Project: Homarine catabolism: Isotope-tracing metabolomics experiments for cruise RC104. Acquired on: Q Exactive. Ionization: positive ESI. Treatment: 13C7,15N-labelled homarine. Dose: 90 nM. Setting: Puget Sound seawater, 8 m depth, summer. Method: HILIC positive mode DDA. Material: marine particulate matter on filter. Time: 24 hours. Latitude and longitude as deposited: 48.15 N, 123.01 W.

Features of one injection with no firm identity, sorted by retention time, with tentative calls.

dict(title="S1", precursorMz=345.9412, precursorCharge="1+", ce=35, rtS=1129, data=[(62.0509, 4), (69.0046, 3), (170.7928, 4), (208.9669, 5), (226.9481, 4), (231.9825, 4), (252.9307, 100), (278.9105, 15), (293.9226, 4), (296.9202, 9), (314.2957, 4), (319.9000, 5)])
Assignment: Likely inorganic or metal-containing ion. Confidence 0.80.

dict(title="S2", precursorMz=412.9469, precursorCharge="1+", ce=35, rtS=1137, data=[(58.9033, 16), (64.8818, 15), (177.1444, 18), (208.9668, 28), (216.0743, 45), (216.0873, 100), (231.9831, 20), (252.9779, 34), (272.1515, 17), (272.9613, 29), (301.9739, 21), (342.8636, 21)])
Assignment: Likely inorganic or metal-containing ion. Confidence 0.65.

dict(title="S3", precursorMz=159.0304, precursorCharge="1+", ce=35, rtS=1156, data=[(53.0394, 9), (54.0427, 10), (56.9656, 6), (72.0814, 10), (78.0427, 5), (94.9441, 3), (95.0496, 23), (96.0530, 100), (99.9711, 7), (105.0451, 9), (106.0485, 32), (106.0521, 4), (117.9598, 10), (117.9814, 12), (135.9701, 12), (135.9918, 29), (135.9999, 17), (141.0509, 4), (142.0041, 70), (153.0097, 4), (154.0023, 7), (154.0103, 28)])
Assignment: The ion is C6H8NO2S+. The selected precursor is its M+1 isotope peak. The spectrum may be mixed.

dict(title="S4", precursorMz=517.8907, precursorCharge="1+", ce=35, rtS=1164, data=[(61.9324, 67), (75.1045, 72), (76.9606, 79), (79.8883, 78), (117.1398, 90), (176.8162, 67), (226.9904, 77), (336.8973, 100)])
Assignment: Likely inorganic or metal-containing ion. Confidence 0.65.

dict(title="S5", precursorMz=190.1073, precursorCharge="1+", ce=35, rtS=1231, data=[(55.0600, 5), (70.0658, 5, "C4H8N+"), (81.9653, 5), (98.0605, 39, "C5H8NO+ (loss of C3H8O3)"), (103.8608, 4), (116.0708, 100, "C5H10NO2+ (loss of C3H6O2)"), (130.9329, 10), (148.9433, 7), (149.0233, 15), (167.0242, 6), (190.1073, 47, "C8H16NO4+ precursor")])
Assignment: Ion formula probably C8H16NO4+. This spectrum alone may not be enough to confirm it. Confidence 0.84.

dict(title="S6", precursorMz=115.1231, ce=35, rtS=1256, data=[(55.0550, 10, "C4H7+ (loss of C2H8N2)"), (72.0815, 100, "C4H10N+ (loss of C2H5N)"), (98.0969, 7, "C6H12N+ (loss of NH3)"), (115.1232, 8, "C6H15N2+ precursor")])
Assignment: Ion C6H15N2+, likely [M+H]+ of C6H14N2; structure open. Confidence 0.74.
Candidates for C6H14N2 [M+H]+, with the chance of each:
2,4,5-trimethylimidazolidine, CC1NC(C)C(C)N1, p=5%
2-methyl-1,3-diazepane, CC1NCCCCN1, p=4%
N'-ethenylbutane-1,4-diamine, C=CNCCCCN, p=4%
2-(aziridin-1-yl)-2-methylpropan-1-amine, CC(C)(CN)N1CC1, p=3%
something else, p=84%

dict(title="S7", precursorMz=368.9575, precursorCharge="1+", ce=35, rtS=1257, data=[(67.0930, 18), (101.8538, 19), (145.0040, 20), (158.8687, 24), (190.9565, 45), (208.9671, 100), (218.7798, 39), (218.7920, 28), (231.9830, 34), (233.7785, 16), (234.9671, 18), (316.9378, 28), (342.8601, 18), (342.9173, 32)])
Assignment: Likely inorganic or metal-containing ion. Confidence 0.65.

dict(title="S8", precursorMz=88.0762, ce=35, rtS=1257, data=[(53.0394, 3), (70.0659, 100, "C4H8N+ (loss of H2O)"), (71.0499, 14, "C4H7O+ (loss of NH3)"), (71.0692, 30), (88.0763, 89, "C4H10NO+ precursor")])
Assignment: Ion C4H10NO+, likely [M+H]+ of C4H9NO; structure open. Confidence 0.83.
Candidates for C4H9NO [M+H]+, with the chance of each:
3-aminobut-3-en-2-ol, C=C(N)C(C)O, p=6%
1-aminobut-3-en-1-ol, C=CCC(N)O, p=4%
2-methylazetidin-2-ol, CC1(O)CCN1, p=4%
something else, p=86%

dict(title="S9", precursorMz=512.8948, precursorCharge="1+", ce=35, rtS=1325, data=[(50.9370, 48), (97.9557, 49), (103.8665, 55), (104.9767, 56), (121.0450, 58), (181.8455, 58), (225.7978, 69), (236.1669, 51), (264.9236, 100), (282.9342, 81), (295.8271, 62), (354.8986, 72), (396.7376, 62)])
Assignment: Likely inorganic or metal-containing ion. Confidence 0.65.

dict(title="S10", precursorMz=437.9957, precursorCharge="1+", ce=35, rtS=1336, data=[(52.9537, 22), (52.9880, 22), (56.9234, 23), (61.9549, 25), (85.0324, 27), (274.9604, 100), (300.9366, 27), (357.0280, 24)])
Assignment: Likely inorganic or metal-containing ion. Confidence 0.65.

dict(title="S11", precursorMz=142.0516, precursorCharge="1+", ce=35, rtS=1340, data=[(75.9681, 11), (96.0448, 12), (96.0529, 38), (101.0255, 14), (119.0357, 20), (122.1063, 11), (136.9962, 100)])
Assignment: By mass alone: 96.0448 C5H6NO+. Formula: undetermined. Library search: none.

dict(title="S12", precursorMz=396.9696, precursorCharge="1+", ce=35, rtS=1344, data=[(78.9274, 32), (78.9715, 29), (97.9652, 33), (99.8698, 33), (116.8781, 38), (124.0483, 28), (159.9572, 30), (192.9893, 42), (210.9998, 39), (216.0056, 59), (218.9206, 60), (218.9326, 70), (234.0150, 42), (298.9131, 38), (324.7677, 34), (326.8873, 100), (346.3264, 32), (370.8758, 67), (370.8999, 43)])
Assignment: Likely inorganic or metal-containing ion. Confidence 0.65.

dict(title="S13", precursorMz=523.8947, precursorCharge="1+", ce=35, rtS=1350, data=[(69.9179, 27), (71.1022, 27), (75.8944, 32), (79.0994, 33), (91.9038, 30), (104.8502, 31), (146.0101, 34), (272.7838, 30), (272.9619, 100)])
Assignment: Likely inorganic or metal-containing ion. Confidence 0.65.

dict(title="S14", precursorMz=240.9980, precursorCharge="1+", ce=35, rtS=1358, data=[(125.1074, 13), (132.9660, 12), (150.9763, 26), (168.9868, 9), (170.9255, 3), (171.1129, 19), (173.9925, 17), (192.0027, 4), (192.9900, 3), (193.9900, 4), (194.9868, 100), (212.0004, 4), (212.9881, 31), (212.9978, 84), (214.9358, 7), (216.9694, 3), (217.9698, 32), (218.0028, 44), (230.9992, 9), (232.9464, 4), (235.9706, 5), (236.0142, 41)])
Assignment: Formula: undetermined. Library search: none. The spectrum may be mixed.

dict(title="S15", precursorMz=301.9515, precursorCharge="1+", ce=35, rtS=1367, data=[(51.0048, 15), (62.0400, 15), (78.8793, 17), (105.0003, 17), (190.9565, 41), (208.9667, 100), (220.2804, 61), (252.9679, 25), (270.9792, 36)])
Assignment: Likely inorganic or metal-containing ion. Confidence 0.65.
